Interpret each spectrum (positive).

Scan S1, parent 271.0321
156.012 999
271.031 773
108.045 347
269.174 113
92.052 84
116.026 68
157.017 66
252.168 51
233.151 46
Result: Likely sulfamethizole, Cc1nnc(NS(=O)(=O)c2ccc(N)cc2)s1 (C9H10N4O2S2, [M+H]+). tR 147 s.

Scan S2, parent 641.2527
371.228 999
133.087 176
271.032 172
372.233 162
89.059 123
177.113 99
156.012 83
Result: Fragments with one fitting formula: 89.059 C4H9O2+. No confident formula. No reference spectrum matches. tR 149 s.

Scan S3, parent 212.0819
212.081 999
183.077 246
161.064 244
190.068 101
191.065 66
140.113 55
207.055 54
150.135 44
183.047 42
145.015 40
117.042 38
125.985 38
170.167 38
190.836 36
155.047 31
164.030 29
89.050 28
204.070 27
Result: Ion formula probably C12H10N3O+. This scan alone may not settle the call. tR 151 s.

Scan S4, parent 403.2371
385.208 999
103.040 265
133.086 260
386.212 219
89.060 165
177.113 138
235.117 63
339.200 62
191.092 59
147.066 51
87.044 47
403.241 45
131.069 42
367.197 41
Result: Reads as magnesium adduct ion (MgC14H36N4O6Na+). tR 151 s.

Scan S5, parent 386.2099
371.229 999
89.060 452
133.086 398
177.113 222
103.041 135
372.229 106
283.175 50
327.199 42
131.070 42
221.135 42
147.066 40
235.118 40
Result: Reads as magnesium adduct ion (MgC13H34N2O9+). tR 152 s.

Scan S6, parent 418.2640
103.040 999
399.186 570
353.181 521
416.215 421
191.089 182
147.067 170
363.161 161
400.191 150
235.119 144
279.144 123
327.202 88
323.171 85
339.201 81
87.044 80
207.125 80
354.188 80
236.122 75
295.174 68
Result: Fragments with one fitting formula: 103.040 C4H7O3+, 87.044 C4H7O2+. No confident formula. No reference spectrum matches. tR 152 s.

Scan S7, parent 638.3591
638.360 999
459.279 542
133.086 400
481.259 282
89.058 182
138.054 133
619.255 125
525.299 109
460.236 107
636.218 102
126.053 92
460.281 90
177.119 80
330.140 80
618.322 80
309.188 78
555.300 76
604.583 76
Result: Composition C26H56NO16+; not identified further. This scan alone may not settle the call. tR 153 s.

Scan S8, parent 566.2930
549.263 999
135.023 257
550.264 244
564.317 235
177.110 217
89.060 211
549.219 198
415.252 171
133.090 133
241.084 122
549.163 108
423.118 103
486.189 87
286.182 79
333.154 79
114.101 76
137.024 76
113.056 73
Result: Neutral losses: NH3 to 549.263. Fragments with one fitting formula: 89.060 C4H9O2+. Commonly read as 89.060 (polyethylene glycol unit), though other structures fit. No confident formula. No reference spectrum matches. tR 154 s.

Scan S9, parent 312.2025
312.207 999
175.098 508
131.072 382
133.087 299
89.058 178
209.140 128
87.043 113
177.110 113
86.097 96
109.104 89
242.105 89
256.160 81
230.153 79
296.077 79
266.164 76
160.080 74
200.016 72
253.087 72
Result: Fragments with one fitting formula: 87.043 C4H7O2+. No confident formula. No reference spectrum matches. tR 154 s.

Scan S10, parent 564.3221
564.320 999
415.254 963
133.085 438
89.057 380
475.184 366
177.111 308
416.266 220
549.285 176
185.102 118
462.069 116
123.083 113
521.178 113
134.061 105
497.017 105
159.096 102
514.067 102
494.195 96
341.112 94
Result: Ion formula probably C27H50NO9S+. The call may need more than this one scan. tR 155 s.

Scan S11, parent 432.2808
415.254 999 C18H39O10+ (NH3 lost)
432.281 415 precursor
133.086 303
89.060 243 C4H9O2+ (*CCOCCO)
416.258 201
177.112 170
221.138 68 C10H21O5+ (*CCOCCOCCOCCOCCO)
Result: Likely Nonaethylene glycol, OCCOCCOCCOCCOCCOCCOCCOCCOCCO (C18H38O10, [M+NH4]+). Likely class: Organooxygen compounds. tR 156 s.
Structure candidates for C18H38O10 [M+NH4]+, most likely first: Nonaethylene glycol, OCCOCCOCCOCCOCCOCCOCCOCCOCCO (87%) | not listed (13%)

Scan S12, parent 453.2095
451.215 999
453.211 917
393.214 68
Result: Composition C18H38KO10+; not identified further. Another ion of the same compound would help confirm this. tR 156 s.

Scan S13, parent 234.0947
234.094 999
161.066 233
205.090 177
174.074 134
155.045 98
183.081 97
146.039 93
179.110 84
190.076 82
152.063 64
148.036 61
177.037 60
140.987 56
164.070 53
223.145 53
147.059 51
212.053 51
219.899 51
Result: Neutral losses: C2H4O2 to 174.074. No confident formula. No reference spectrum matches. tR 158 s.

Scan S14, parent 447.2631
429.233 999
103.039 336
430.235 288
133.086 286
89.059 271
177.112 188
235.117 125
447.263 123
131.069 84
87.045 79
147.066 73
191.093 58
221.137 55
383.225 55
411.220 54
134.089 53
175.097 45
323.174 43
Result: Fragments with one fitting formula: 103.039 C4H7O3+, 89.059 C4H9O2+, 87.045 C4H7O2+. Commonly read as 89.059 (polyethylene glycol unit), though other structures fit. No confident formula. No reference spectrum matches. tR 159 s.

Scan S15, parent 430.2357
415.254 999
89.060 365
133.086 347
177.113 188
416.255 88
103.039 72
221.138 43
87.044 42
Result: Fragments with one fitting formula: 103.039 C4H7O3+, 89.060 C4H9O2+. Commonly read as 89.060 (polyethylene glycol unit), though other structures fit. No confident formula. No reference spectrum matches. tR 159 s.

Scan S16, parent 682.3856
682.386 999 precursor
503.306 549 C22H47O12+
89.061 239 C4H9O2+
133.087 217
504.312 140
177.112 128
459.280 54 C20H43O11+
663.283 46
525.295 44
204.087 39 C8H14NO5+
266.189 36 C19H24N+
343.110 33
571.149 33
457.197 32
133.022 29
398.249 29
520.245 29
572.169 29
Result: Likely formula C28H56O17 ([M+NH4]+, ion C28H60NO17+). Likely class: Organooxygen compounds. tR 159 s.
Structure candidates for C28H56O17 [M+NH4]+, most likely first: OCCOCCOCCOCCOCCOCCOCCOCCOCCOCCOCCOC1OC(CO)C(O)C(O)C1O (in silico) (22%) | not listed (78%)

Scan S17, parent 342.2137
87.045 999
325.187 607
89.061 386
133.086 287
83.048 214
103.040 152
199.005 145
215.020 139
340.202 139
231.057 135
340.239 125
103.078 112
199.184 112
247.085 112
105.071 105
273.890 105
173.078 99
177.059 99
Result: Neutral losses: NH3 to 325.187. Fragments with one fitting formula: 103.040 C4H7O3+, 87.045 C4H7O2+. No confident formula. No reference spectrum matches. tR 160 s.

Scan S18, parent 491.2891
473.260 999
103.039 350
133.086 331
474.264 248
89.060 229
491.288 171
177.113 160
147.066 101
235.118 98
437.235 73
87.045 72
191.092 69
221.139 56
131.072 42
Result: Ion formula probably C28H44O5P+. The call may need more than this one scan. tR 163 s.

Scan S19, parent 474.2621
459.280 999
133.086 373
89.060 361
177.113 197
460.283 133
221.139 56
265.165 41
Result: Fragments with one fitting formula: 89.060 C4H9O2+. Commonly read as 89.060 (polyethylene glycol unit), though other structures fit. No confident formula. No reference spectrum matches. tR 164 s.

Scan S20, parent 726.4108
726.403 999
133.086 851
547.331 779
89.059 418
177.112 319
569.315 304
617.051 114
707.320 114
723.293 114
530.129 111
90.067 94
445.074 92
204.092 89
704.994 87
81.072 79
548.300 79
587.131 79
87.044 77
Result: Fragments with one fitting formula: 89.059 C4H9O2+, 87.044 C4H7O2+. Commonly read as 89.059 (polyethylene glycol unit), though other structures fit. No confident formula. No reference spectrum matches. tR 164 s.

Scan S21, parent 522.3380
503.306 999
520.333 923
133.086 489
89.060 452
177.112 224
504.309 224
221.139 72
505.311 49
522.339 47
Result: Fragments with one fitting formula: 89.060 C4H9O2+. Commonly read as 89.060 (polyethylene glycol unit), though other structures fit. No confident formula. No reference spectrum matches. tR 168 s.

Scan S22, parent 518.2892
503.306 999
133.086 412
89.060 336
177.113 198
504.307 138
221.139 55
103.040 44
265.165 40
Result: Fragments with one fitting formula: 89.060 C4H9O2+. Commonly read as 89.060 (polyethylene glycol unit), though other structures fit. No confident formula. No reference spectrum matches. tR 169 s.

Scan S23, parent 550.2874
548.288 999
550.285 948 precursor
103.039 764 C4H7O3+
89.061 482
531.268 338 C26H37N5O7+•
133.087 292
229.155 164 C11H21N2O3+
326.209 156
87.044 154 C4H7O2+
437.239 154 C21H33N4O6+
495.246 146 C23H35N4O8+ (C3H5N lost)
131.070 115 C6H11O3+
459.274 111 C25H37N3O5+•
225.088 109 C10H13N2O4+
415.255 105 C19H35N4O6+
532.264 101
485.250 96
177.114 95
Result: Ion formula probably C26H40N5O8+. The call may need more than this one scan. tR 170 s.

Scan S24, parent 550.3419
548.290 999
103.039 779 C4H7O3+
133.086 417
531.267 365
89.059 346 C4H9O2+
550.341 317 precursor
177.111 253
495.247 226
547.328 169
87.043 146 C4H7O2+
147.065 123 C6H11O4+
235.118 112 C10H19O6+
532.260 108
383.231 107
131.070 102 C6H11O3+
103.074 96 C5H11O2+
485.269 93
107.069 88 C4H11O3+
Result: Likely formula C23H48O13 ([M+NH4]+, ion C23H52NO13+). tR 170 s.

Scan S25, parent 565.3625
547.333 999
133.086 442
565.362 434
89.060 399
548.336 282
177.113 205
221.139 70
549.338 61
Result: Fragments with one fitting formula: 89.060 C4H9O2+. Commonly read as 89.060 (polyethylene glycol unit), though other structures fit. No confident formula. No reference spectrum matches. tR 171 s.

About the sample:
Species: Homo sapiens
Acquired on: maXis impact HD
Preparation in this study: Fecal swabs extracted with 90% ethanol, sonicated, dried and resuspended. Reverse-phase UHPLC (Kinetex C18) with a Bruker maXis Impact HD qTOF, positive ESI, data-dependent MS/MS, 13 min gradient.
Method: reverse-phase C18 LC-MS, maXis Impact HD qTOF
Extract: 90% ethanol-water
Material: stool (fecal swab)
Dataset: American Gut Phase 1 - Metabolomics
MassIVE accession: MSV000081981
